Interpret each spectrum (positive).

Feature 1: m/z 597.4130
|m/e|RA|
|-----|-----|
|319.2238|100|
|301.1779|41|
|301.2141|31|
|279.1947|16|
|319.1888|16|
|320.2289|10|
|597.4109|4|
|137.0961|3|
Ion formula probably C35H58NaO6+. (p = 0.68). Retention time: 353 s.
Fragment ions: 301.2141 C18H30NaO2+; 319.2238 C18H32NaO3+; 597.4109 C35H58NaO6+ (precursor)

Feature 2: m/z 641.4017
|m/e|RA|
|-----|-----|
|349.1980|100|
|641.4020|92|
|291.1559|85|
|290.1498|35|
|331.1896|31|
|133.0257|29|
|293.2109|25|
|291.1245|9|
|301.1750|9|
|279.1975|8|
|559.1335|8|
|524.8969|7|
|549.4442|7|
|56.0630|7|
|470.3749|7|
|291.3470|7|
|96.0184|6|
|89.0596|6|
Ion formula probably C36H58NaO8+. (p = 0.61). Retention time: 354 s.
Fragment ions: 133.0257 C6H6NaO2+; 279.1975 C17H27O3+; 291.1245 C16H19O5+; 291.1559 C15H24NaO4+; 349.1980 C18H30NaO5+; 641.4020 C36H58NaO8+ (precursor)

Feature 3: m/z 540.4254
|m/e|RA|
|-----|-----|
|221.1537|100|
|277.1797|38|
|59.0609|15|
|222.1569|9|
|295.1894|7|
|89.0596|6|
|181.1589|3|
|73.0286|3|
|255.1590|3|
Small ions: 89.0596 C4H9O2+, 59.0609 C2H7N2+. Retention time: 356 s.

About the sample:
Source given for the study: environmental samples
Acquired on: Q Exactive
Preparation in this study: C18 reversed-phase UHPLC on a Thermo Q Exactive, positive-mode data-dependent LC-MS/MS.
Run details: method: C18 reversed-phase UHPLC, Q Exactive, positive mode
Project: EMP 500 Metabolomics
MassIVE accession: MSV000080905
